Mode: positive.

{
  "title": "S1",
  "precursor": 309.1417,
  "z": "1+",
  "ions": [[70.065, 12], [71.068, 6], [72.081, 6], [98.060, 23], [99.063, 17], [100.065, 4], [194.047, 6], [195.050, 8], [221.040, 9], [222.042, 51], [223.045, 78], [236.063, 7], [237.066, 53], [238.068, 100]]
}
Small ions: 98.060 C5H8NO+, 72.081 C4H10N+, 70.065 C4H8N+. tR 8.0 min.

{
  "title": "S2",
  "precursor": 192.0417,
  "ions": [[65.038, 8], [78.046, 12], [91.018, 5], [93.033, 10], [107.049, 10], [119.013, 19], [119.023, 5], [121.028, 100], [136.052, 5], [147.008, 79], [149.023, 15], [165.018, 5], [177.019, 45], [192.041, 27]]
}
Probably not a sample metabolite as such: calcium adduct ion, CaC4H12N2O4+. Estimated probability 0.66. tR 8.0 min.

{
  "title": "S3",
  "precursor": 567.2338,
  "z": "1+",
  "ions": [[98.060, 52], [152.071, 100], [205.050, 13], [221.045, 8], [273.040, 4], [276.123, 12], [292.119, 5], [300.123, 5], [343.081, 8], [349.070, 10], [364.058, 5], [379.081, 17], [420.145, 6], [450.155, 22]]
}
Small ions: 152.071 C8H10NO2+, 98.060 C5H8NO+. Ranked ion formulas (unconfirmed): C30H35N2O9+ 0.27. tR 8.0 min.

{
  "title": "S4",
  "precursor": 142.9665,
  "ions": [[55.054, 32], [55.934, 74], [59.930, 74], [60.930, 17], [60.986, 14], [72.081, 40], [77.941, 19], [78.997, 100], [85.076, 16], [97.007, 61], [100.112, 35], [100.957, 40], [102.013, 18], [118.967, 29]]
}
Neutral losses: C2H2O to 100.957. tR 8.1 min.

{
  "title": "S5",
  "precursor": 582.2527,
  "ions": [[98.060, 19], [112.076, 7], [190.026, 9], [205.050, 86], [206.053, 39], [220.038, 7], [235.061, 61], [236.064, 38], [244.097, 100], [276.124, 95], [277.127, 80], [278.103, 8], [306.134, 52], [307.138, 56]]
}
Tentatively COc1cc2c(cc1C1C(C(=O)N3CCCC3)C(c3cc4c(c(OC)c3OC)OCO4)C1C(=O)N1CCCC1)OCO2 or a related isomer (C31H36N2O9, [M+H]+). Class: Benzodioxoles. What was isolated is the M+1 isotope of that ion. Estimated probability 0.51. tR 8.1 min.

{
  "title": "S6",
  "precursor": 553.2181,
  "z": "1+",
  "ions": [[72.081, 3], [98.060, 24, "C5H8NO+"], [165.055, 5, "C9H9O3+"], [205.050, 90, "C11H9O4+"], [206.118, 5, "C12H16NO2+"], [207.065, 100, "C11H11O4+"], [234.113, 30, "C13H16NO3+"], [276.123, 93, "C15H18NO4+"], [278.139, 80, "C15H20NO4+"], [286.108, 4], [311.091, 4], [339.086, 11, "C19H15O6+"], [367.081, 9, "C20H15O7+"], [438.155, 8, "C24H24NO7+"]]
}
Ion formula probably C29H33N2O9+. This ion alone may not settle the call. Estimated probability 0.57. tR 8.1 min.

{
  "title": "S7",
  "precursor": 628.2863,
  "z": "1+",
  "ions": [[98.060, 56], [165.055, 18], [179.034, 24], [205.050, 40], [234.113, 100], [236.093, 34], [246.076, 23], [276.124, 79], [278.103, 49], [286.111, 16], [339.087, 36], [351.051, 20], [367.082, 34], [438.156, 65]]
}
Small ions: 98.060 C5H8NO+. tR 8.1 min.

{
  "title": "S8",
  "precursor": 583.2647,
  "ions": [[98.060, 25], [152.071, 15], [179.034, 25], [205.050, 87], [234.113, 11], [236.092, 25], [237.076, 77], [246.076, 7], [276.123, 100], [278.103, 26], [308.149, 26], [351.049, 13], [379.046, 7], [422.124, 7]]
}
Small ions: 152.071 C8H10NO2+, 98.060 C5H8NO+. Ranked ion formulas (unconfirmed): C31H39N2O9+ 0.10. tR 8.1 min.

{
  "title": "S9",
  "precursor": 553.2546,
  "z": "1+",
  "ions": [[72.080, 12, "C4H10N+"], [98.060, 72, "C5H8NO+"], [112.075, 100, "C6H10NO+"], [152.070, 15, "C8H10NO2+"], [205.050, 79, "C11H9O4+"], [207.065, 61, "C11H11O4+"], [263.071, 13, "C17H11O3+"], [264.123, 13, "C14H18NO4+"], [276.124, 34, "C15H18NO4+"], [278.139, 20, "C15H20NO4+"], [293.081, 12, "C18H13O4+"], [325.107, 19, "C19H17O5+"], [468.166, 30, "C25H26NO8+ loss of C5H11N"], [482.182, 25, "C26H28NO8+ loss of C4H9N"]]
}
C30H37N2O8+; most likely C30H36N2O8 as [M+H]+. No structure assigned. Estimated probability 0.78. tR 8.2 min.

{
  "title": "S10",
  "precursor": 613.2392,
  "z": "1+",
  "ions": [[98.060, 49, "C5H8NO+"], [208.097, 17, "C11H14NO3+"], [209.044, 22, "C10H9O5+"], [234.112, 21, "C13H16NO3+"], [235.060, 78, "C12H11O5+"], [236.092, 60, "C12H14NO4+"], [246.076, 18, "C13H12NO4+"], [278.102, 78, "C14H16NO5+"], [306.133, 60, "C16H20NO5+"], [369.096, 26, "C20H17O7+"], [381.060, 100, "C20H13O8+"], [397.091, 37, "C21H17O8+"], [409.055, 39, "C21H13O9+"], [410.123, 21, "C22H20NO7+"]]
}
C31H37N2O11+; most likely C31H36N2O11 as [M+H]+. No structure assigned. Estimated probability 0.78. tR 8.3 min.

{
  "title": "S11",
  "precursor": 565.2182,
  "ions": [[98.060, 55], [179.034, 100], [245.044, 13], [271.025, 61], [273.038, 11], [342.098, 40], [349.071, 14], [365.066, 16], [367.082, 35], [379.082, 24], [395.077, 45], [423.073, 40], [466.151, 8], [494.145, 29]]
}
Small ions: 98.060 C5H8NO+. tR 8.3 min.

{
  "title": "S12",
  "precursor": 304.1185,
  "ions": [[68.049, 12, "C4H6N+"], [72.081, 8, "C4H10N+"], [96.044, 41, "C5H6NO+"], [98.060, 7, "C5H8NO+"], [137.059, 6, "C8H9O2+"], [162.878, 9], [180.888, 28], [190.872, 26], [192.042, 14, "C10H8O4+•"], [208.883, 100], [220.037, 84, "C11H8O5+•"], [221.045, 14, "C11H9O5+ loss of C5H9N"], [226.894, 34], [235.060, 74, "C12H11O5+ loss of C4H7N"]]
}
Composition C16H18NO5+; not identified further. Estimated probability 0.96. tR 8.3 min.

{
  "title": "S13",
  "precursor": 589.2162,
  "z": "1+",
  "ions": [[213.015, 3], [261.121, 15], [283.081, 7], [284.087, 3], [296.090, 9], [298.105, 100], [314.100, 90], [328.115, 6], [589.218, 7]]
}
Ranked ion formulas (unconfirmed): C30H34N2NaO9+ 0.36. tR 8.4 min.

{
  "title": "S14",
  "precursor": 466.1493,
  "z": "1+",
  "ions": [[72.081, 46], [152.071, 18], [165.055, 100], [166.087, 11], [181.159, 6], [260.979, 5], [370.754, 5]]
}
Small ions: 152.071 C8H10NO2+, 72.081 C4H10N+. tR 8.4 min.

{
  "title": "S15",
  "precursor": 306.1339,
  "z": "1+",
  "ions": [[70.065, 11, "C4H8N+"], [98.060, 27, "C5H8NO+"], [177.055, 4], [192.042, 11, "C10H8O4+•"], [205.050, 4], [220.037, 85, "C11H8O5+•"], [235.061, 100, "C12H11O5+ loss of C4H9N"]]
}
Tentatively COc1c(C=CC(=O)N2CCCC2)cc2c(c1OC)OCO2 or a related isomer (C16H19NO5, [M+H]+). Estimated probability 0.51. tR 8.4 min.
Chance of each structure for C16H19NO5 [M+H]+: COc1c(C=CC(=O)N2CCCC2)cc2c(c1OC)OCO2 (0.29) | COc1cc(C=CC(=O)N2CCCC2)c(OC)c2c1OCO2 (0.29) | not listed (0.42)

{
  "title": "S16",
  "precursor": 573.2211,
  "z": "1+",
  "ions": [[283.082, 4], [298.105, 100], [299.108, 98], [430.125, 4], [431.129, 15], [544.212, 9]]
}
Composition C30H34N2NaO8+; not identified further. This ion alone may not settle the call. tR 8.4 min.

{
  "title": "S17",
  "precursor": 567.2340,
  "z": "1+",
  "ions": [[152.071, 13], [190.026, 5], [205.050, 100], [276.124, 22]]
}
Small ions: 152.071 C8H10NO2+. Ranked ion formulas (unconfirmed): C30H35N2O9+ 0.30. tR 8.5 min.

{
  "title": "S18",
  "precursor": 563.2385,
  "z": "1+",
  "ions": [[98.060, 52, "C5H8NO+"], [112.076, 91, "C6H10NO+"], [190.026, 14, "C10H6O4+•"], [205.050, 88, "C11H9O4+"], [264.123, 6, "C14H18NO4+"], [290.140, 82, "C16H20NO4+"], [321.077, 7, "C19H13O5+"], [349.071, 70, "C20H13O6+"], [364.058, 42, "C20H12O7+•"], [379.082, 100, "C21H15O7+"], [420.144, 9, "C24H22NO6+"], [434.160, 16, "C25H24NO6+"], [450.155, 31, "C25H24NO7+"], [464.171, 57, "C26H26NO7+ loss of C5H9NO"]]
}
Ion formula probably C31H35N2O8+. Estimated probability 0.81. tR 8.5 min.

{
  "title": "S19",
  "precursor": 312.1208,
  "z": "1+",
  "ions": [[94.882, 5], [107.070, 14, "C4H11O3+"], [135.065, 37, "C5H11O4+"], [205.930, 5], [228.191, 6], [258.113, 7, "C15H16NO3+ loss of CH3NaO"], [272.751, 5], [297.098, 21, "C15H16NNaO4+•"], [312.121, 100, "C16H19NNaO4+ precursor"]]
}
Ion formula probably C16H19NNaO4+. Estimated probability 0.85. tR 8.5 min.

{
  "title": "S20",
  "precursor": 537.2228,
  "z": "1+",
  "ions": [[72.081, 11, "C4H10N+"], [98.060, 9, "C5H8NO+"], [110.024, 4, "C5H4NO2+"], [152.070, 100, "C8H10NO2+"], [165.055, 5, "C9H9O3+"], [191.070, 11, "C11H11O3+"], [205.050, 32, "C11H9O4+"], [223.144, 69, "C12H19N2O2+"], [262.144, 9, "C15H20NO3+"], [276.123, 34, "C15H18NO4+"], [287.092, 4], [313.071, 10, "C17H13O6+"], [325.070, 13, "C18H13O6+"], [395.076, 6, "C21H15O8+"]]
}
C29H33N2O8+; most likely C29H32N2O8 as [M+H]+. No structure assigned. Class: Benzodioxoles. Estimated probability 0.86. tR 8.6 min.

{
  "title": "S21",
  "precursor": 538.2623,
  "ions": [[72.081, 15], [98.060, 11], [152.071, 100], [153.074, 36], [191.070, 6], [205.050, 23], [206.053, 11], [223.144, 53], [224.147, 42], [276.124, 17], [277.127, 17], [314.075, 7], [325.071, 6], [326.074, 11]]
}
Small ions: 152.071 C8H10NO2+, 98.060 C5H8NO+, 72.081 C4H10N+. tR 8.6 min.

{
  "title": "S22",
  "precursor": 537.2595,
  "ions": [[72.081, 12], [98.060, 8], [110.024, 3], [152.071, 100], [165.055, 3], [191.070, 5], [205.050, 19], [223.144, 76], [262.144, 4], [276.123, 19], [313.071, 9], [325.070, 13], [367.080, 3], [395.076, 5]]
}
Small ions: 152.071 C8H10NO2+, 98.060 C5H8NO+, 72.081 C4H10N+. Ranked ion formulas (unconfirmed): C30H37N2O7+ 0.26. tR 8.6 min.

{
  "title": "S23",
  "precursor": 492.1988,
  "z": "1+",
  "ions": [[283.085, 27, "C16H13NO4+•"], [298.108, 100, "C17H16NO4+"], [444.938, 6], [492.205, 10, "C26H31NNaO7+ precursor"]]
}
Ion formula probably C26H31NNaO7+. This ion alone may not settle the call. Estimated probability 0.55. tR 8.6 min.

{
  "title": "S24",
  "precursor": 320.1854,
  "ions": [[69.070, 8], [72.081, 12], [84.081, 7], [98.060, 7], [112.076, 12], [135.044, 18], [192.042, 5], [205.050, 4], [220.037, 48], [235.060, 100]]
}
Ion formula probably C18H26NO4+. This ion alone may not settle the call. Some main peaks are unassigned, so the spectrum may be mixed. tR 8.6 min.

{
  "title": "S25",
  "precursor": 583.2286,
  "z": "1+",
  "ions": [[98.060, 100, "C5H8NO+"], [112.076, 8, "C6H10NO+"], [152.070, 17, "C8H10NO2+"], [179.034, 7, "C9H7O4+"], [205.050, 33], [234.114, 7], [235.060, 6, "C12H11O5+"], [274.110, 6], [276.124, 24], [277.127, 8], [313.071, 11, "C17H13O6+"], [316.117, 7, "C17H18NO5+"], [344.113, 11, "C18H18NO6+"], [384.145, 9, "C21H22NO6+"]]
}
Ion formula probably C30H35N2O10+. Estimated probability 0.60. tR 8.6 min.

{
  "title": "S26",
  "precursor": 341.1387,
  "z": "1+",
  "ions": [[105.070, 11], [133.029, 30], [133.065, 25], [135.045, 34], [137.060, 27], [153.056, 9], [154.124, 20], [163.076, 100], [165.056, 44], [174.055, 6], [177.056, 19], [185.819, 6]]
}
Ion formula probably C20H21O5+. A better scan would help confirm this. tR 8.6 min.

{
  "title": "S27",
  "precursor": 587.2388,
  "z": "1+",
  "ions": [[110.024, 4], [121.065, 19, "C8H9O+"], [122.068, 3], [152.071, 100, "C8H10NO2+"], [153.074, 38], [205.050, 8, "C11H9O4+"], [206.053, 5], [218.082, 4, "C12H12NO3+"], [219.086, 4], [276.124, 6], [277.127, 5]]
}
Tentatively COc1ccc(C(=O)COC(=O)C(CCCCN2C(=O)C3C4C=CC(C4)C3C2=O)N2C(=O)C3C4C=CC(C4)C3C2=O)cc1 (C33H34N2O8, [M+H]+). Estimated probability 0.66. tR 8.6 min.
Chance of each structure for C33H34N2O8 [M+H]+: COc1ccc(C(=O)COC(=O)C(CCCCN2C(=O)C3C4C=CC(C4)C3C2=O)N2C(=O)C3C4C=CC(C4)C3C2=O)cc1 (0.66) | not listed (0.34)

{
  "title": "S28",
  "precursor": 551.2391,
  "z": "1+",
  "ions": [[72.081, 10, "C4H10N+"], [98.060, 100, "C5H8NO+"], [165.055, 6, "C9H9O3+"], [179.034, 10, "C9H7O4+"], [229.050, 5, "C13H9O4+"], [257.045, 5, "C14H9O5+"], [276.124, 6, "C15H18NO4+"], [300.124, 11], [328.119, 8, "C18H18NO5+"], [351.087, 5, "C20H15O6+"], [365.103, 5, "C21H17O6+"], [379.083, 6], [381.098, 7, "C21H17O7+"], [409.093, 10]]
}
Ion formula probably C30H35N2O8+. Estimated probability 0.70. tR 8.7 min.
Chance of each structure for C30H34N2O8 [M+H]+: COc1cc2c(cc1C1C(C(=O)N3CCCC3)C(c3cc4c(cc3OC)OCO4)C1C(=O)N1CCCC1)OCO2 (0.31) | not listed (0.69)

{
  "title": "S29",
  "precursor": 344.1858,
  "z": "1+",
  "ions": [[70.065, 9, "C4H8N+"], [72.081, 65, "C4H10N+"], [84.081, 30, "C5H10N+"], [98.060, 74, "C5H8NO+"], [103.055, 21, "C8H7+"], [124.076, 9, "C7H10NO+"], [129.071, 10], [131.050, 100, "C9H7O+"], [135.045, 65, "C8H7O2+"], [140.108, 28], [157.066, 15], [161.061, 60], [187.077, 37], [205.089, 10]]
}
Ion formula probably C20H26NO4+. Estimated probability 0.82. tR 8.7 min.

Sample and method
Organism: Piper
MS platform: Orbitrap ID-X
Preparation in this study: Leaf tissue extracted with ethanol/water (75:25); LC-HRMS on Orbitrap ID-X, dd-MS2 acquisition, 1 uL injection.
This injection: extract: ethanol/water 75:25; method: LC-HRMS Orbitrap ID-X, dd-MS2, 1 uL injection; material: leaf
Title: Piper Plants LC-HRMS Screening
